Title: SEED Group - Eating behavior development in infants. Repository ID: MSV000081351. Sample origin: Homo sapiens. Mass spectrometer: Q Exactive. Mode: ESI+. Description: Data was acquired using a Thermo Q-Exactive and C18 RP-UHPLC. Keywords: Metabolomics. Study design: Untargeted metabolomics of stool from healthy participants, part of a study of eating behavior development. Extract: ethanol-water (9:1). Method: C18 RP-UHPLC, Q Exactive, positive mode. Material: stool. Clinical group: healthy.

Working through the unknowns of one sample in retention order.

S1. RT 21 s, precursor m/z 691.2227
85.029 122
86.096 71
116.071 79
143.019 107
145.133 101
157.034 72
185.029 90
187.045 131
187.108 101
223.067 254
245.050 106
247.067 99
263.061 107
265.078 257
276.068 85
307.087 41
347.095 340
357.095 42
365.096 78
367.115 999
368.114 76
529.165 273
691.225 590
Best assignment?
Fragments with one fitting formula: 145.133 C7H17N2O+, 116.071 C5H10NO2+, 86.096 C5H12N+, 85.029 C4H5O2+. No confident formula. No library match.

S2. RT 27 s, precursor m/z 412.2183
70.065 41 C4H8N+
72.081 125 C4H10N+
85.028 172 C4H5O2+
86.096 110 C5H12N+
100.112 47 C6H14N+
120.081 53 C8H10N+
127.039 45 C6H7O3+
132.102 97 C6H14NO2+
142.123 47 C8H16NO+
159.149 166
176.092 55 C7H14NO4+
214.144 289 C11H20NO3+
217.155 68
219.134 50
232.154 999 C11H22NO4+
233.158 55
250.165 48 C11H24NO5+
394.208 208 C17H32NO9+ (loss of H2O)
412.218 77 precursor
Identity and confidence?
Likely formula C17H33NO10 ([M+H]+, ion C17H34NO10+). (p = 0.77)

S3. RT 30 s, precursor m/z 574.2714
69.034 62 C4H5O+
70.065 51 C4H8N+
81.034 42 C5H5O+
85.028 380 C4H5O2+
86.097 61 C5H12N+
88.112 86 C5H14N+
97.028 81 C5H5O2+
120.081 57 C8H10N+
127.039 107 C6H7O3+
145.049 48 C6H9O4+
166.086 57 C9H12NO2+
166.123 54 C10H16NO+
176.092 80 C7H14NO4+
196.133 41 C11H18NO2+
214.144 378 C11H20NO3+
232.154 999 C11H22NO4+
233.158 51
250.165 91 C11H24NO5+
376.198 64 C17H30NO8+
394.208 138 C17H32NO9+
556.261 67 C23H42NO14+ (loss of H2O)
574.270 47 precursor
What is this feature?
Best ion formula, uncertain: C23H44NO15+. (p = 0.66)

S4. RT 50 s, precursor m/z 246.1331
56.050 145 C3H6N+
56.965 147
70.065 304 C4H8N+
72.081 161 C4H10N+
84.081 417 C5H10N+
84.960 112
86.024 200 C3H4NO2+
86.096 911 C5H12N+
87.055 160
104.053 379
112.112 125 C7H14N+
116.071 692 C5H10NO2+
128.107 200 C7H14NO+
129.102 131
132.029 999 C4H6NO4+
132.102 330 C6H14NO2+
141.102 98
142.086 198 C7H12NO2+
149.012 118
166.086 146 C9H12NO2+ (loss of C2H8O3)
185.129 113
188.071 212
188.092 250 C8H14NO4+ (loss of C3H6O)
195.000 213
200.127 382 C10H18NO3+ (loss of CH2O2)
212.092 128 C10H14NO4+ (loss of CH6O)
227.139 123
246.133 175 precursor
Identity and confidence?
Best ion formula, uncertain: C11H20NO5+. Class: Carboxylic acids and derivatives. (p = 0.81).
Structure candidates for C11H19NO5 [M+H]+, most likely first: 0.15 2-(4-carboxybutanoylamino)-4-methylpentanoic acid, CC(C)CC(NC(=O)CCCC(=O)O)C(=O)O; 0.03 2-(2-methylpropanoyl)-3-(propan-2-ylamino)butanedioic acid, CC(C)NC(C(=O)O)C(C(=O)O)C(=O)C(C)C; 0.82 none of these

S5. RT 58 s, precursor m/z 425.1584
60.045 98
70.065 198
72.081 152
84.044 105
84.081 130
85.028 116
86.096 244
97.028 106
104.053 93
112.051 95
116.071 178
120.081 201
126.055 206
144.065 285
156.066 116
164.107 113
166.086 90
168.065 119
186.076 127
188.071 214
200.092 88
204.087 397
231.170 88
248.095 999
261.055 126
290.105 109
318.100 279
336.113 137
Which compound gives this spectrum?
Ranked ion formulas (unconfirmed): C16H29N2O9S+ (100% of fragment height). The first would be C16H28N2O9S as [M+H]+. If C16H29N2O9S+: peaks explained: 318.100 C13H20NO6S+, 290.105 C12H20NO5S+, 261.055 C9H13N2O5S+, 248.095 C10H18NO4S+, 231.170 C11H23N2O3+, 204.087 C8H14NO5+, 200.092 C9H14NO4+, 188.071 C11H10NO2+, 186.076 C8H12NO4+, 168.065 C8H10NO3+, 166.086 C9H12NO2+, 164.107 C10H14NO+, 156.066 C7H10NO3+, 144.065 C6H10NO3+, 126.055 C6H8NO2+, 120.081 C8H10N+, 116.071 C5H10NO2+, 104.053 C4H10NS+, 97.028 C5H5O2+, 86.096 C5H12N+, 85.028 C4H5O2+, 84.081 C5H10N+, 84.044 C4H6NO+, 72.081 C4H10N+, 70.065 C4H8N+, 60.045 C2H6NO+. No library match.

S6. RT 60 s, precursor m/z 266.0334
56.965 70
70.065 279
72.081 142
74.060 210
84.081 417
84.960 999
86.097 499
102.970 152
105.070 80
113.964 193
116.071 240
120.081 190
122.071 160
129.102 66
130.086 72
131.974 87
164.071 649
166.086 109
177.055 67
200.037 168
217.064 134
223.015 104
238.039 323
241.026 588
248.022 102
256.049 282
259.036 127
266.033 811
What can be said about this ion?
Precursor loses CO to 238.039. Fragments with one fitting formula: 130.086 C6H12NO2+, 122.071 C6H8N3+, 116.071 C5H10NO2+, 105.070 C8H9+, 84.081 C5H10N+, 74.060 C3H8NO+, 72.081 C4H10N+, 70.065 C4H8N+. No confident formula. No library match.

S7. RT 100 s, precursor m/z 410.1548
70.065 386 C4H8N+
72.081 405 C4H10N+
84.044 456 C4H6NO+
84.081 186 C5H10N+
85.029 121 C4H5O2+
86.097 408 C5H12N+
88.039 242 C3H6NO2+
98.024 67 C4H4NO2+
102.055 420 C4H8NO2+
118.086 282 C5H12NO2+
120.081 999 C8H10N+
136.076 513 C8H10NO+
140.068 58
157.061 66 C6H9N2O3+
166.086 642 C9H12NO2+
171.137 121 C10H19O2+
181.061 555 C8H9N2O3+
199.072 280 C8H11N2O4+
201.124 427 C9H17N2O3+
202.085 68 C12H12NO2+
213.123 194 C10H17N2O3+
217.082 912 C8H13N2O5+
227.066 63 C9H11N2O5+
245.076 417 C9H13N2O6+
247.108 263 C13H15N2O3+
250.165 489
251.167 110
265.117 227
What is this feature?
Likely Glu-Asp-Phe, NC(CCC(=O)O)C(=O)NC(CC(=O)O)C(=O)NC(Cc1ccccc1)C(=O)O or a close isomer (C18H23N3O8, [M+H]+). Class: Polypeptides. (p = 0.70).
Structure candidates for C18H23N3O8 [M+H]+, most likely first: 0.70 Glu-Asp-Phe, NC(CCC(=O)O)C(=O)NC(CC(=O)O)C(=O)NC(Cc1ccccc1)C(=O)O; 0.30 none of these

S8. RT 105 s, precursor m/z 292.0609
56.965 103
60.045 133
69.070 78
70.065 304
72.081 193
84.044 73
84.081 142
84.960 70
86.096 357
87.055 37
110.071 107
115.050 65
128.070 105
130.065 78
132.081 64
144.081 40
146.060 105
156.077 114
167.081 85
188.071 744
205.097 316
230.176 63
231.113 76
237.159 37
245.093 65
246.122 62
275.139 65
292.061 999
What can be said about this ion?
Fragments with one fitting formula: 156.077 C6H10N3O2+, 128.070 C6H10NO2+, 115.050 C4H7N2O2+, 110.071 C5H8N3+, 86.096 C5H12N+, 84.081 C5H10N+, 84.044 C4H6NO+, 72.081 C4H10N+, 70.065 C4H8N+, 69.070 C5H9+, 60.045 C2H6NO+. Ranked ion formulas (unconfirmed): C11H16Cl2N3O2+ (85% of fragment height). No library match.

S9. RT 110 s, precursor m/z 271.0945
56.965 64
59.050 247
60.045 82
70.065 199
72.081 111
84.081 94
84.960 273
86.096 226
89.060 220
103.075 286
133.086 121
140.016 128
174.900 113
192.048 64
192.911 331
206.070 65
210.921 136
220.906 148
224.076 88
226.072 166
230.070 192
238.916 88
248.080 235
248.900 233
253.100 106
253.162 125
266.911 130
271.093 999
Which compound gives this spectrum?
Precursor loses CH3NO to 226.072. Fragments with one fitting formula: 103.075 C5H11O2+, 89.060 C4H9O2+, 86.096 C5H12N+, 84.081 C5H10N+, 72.081 C4H10N+, 70.065 C4H8N+, 60.045 C2H6NO+, 59.050 C3H7O+. No confident formula. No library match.

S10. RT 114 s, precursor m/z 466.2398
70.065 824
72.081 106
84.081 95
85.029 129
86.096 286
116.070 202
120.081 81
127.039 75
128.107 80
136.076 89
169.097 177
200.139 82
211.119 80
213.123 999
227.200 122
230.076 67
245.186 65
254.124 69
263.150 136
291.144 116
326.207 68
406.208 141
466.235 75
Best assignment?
Fragments with one fitting formula: 136.076 C8H10NO+, 128.107 C7H14NO+, 127.039 C6H7O3+, 120.081 C8H10N+, 116.070 C5H10NO2+, 86.096 C5H12N+, 85.029 C4H5O2+, 84.081 C5H10N+, 72.081 C4H10N+, 70.065 C4H8N+. Ranked ion formulas (unconfirmed): C19H36N3O10+ (96% of fragment height). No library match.

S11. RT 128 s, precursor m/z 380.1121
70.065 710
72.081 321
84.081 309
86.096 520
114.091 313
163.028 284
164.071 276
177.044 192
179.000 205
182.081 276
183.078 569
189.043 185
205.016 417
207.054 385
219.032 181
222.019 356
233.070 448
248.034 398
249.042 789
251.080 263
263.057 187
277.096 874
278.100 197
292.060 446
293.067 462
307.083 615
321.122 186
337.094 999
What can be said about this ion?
Fragments with one fitting formula: 114.091 C6H12NO+, 86.096 C5H12N+, 84.081 C5H10N+, 72.081 C4H10N+, 70.065 C4H8N+. No confident formula. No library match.

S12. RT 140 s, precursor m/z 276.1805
60.045 160 C2H6NO+
70.065 271 C4H8N+
72.081 190 C4H10N+
84.045 92 C4H6NO+
84.081 168 C5H10N+
85.028 114 C4H5O2+
86.097 278 C5H12N+
118.086 119 C5H12NO2+
120.081 63 C8H10N+
129.102 81
130.086 67 C6H12NO2+
132.102 69 C6H14NO2+
146.081 74 C6H12NO3+
151.123 120
174.985 71
207.051 59
212.165 52 C12H22NO2+ (loss of CH2O2 + H2O)
214.144 67 C11H20NO3+ (loss of C2H6O2)
216.160 267 C11H22NO3+ (loss of C2H4O2)
230.175 154 C12H24NO3+ (loss of CH2O2)
234.952 999
235.951 89
236.126 207
252.963 79
253.058 57
257.967 173
260.150 69 C12H22NO5+ (loss of CH4)
276.180 240 precursor
Annotation?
The ion is C13H26NO5+. A better scan would help confirm this. (p = 0.90)

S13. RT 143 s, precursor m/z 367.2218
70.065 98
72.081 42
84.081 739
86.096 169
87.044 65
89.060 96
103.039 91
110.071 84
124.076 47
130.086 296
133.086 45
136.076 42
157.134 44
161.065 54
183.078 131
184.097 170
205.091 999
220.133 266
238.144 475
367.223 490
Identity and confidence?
Fragments with one fitting formula: 130.086 C6H12NO2+, 110.071 C5H8N3+, 103.039 C4H7O3+, 89.060 C4H9O2+, 87.044 C4H7O2+, 86.096 C5H12N+, 84.081 C5H10N+, 70.065 C4H8N+. No confident formula. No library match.

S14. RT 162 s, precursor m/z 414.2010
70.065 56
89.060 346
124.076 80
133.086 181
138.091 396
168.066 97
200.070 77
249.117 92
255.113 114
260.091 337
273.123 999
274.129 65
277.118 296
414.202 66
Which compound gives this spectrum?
Fragments with one fitting formula: 168.066 C8H10NO3+, 138.091 C8H12NO+, 124.076 C7H10NO+, 89.060 C4H9O2+, 70.065 C4H8N+. No confident formula. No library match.

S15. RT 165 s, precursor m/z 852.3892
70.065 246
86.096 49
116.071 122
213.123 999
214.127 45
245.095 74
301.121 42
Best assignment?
Fragments with one fitting formula: 116.071 C5H10NO2+, 70.065 C4H8N+. No confident formula. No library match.

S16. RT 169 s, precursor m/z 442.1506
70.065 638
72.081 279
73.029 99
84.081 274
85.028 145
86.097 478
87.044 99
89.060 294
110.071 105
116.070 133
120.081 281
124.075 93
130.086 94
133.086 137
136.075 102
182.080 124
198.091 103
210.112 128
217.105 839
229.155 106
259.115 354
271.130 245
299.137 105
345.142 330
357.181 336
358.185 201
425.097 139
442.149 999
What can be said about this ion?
Fragments with one fitting formula: 130.086 C6H12NO2+, 124.075 C7H10NO+, 120.081 C8H10N+, 116.070 C5H10NO2+, 110.071 C5H8N3+, 89.060 C4H9O2+, 87.044 C4H7O2+, 86.097 C5H12N+, 85.028 C4H5O2+, 84.081 C5H10N+, 73.029 C3H5O2+, 72.081 C4H10N+, 70.065 C4H8N+. No confident formula. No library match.

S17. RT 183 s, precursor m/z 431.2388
86.096 65 C5H12N+
89.060 44 C4H9O2+
138.055 42 C7H8NO2+
212.128 128 C11H18NO3+
230.139 999 C11H20NO4+
231.142 50
272.149 263 C13H22NO5+
300.143 222 C14H22NO6+
What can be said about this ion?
Best ion formula, uncertain: C20H35N2O8+. (p = 0.51)

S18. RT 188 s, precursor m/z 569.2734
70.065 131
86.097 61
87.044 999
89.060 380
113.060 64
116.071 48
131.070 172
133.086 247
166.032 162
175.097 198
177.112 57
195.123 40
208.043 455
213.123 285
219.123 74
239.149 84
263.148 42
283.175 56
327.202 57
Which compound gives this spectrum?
Fragments with one fitting formula: 131.070 C6H11O3+, 113.060 C6H9O2+, 89.060 C4H9O2+, 87.044 C4H7O2+, 86.097 C5H12N+, 70.065 C4H8N+. No confident formula. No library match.

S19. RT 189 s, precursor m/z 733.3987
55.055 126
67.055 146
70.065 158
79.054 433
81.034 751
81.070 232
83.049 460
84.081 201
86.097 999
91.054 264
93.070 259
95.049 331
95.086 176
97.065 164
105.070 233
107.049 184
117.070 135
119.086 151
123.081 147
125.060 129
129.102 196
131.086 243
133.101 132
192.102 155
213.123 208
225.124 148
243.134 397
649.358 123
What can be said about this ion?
Fragments with one fitting formula: 131.086 C10H11+, 129.102 C6H13N2O+, 125.060 C7H9O2+, 123.081 C8H11O+, 119.086 C9H11+, 117.070 C9H9+, 107.049 C7H7O+, 105.070 C8H9+, 97.065 C6H9O+, 95.086 C7H11+, 95.049 C6H7O+, 93.070 C7H9+, 91.054 C7H7+, 86.097 C5H12N+, 84.081 C5H10N+, 83.049 C5H7O+, 81.070 C6H9+, 81.034 C5H5O+, 79.054 C6H7+, 70.065 C4H8N+, 67.055 C5H7+, 55.055 C4H7+. No confident formula. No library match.
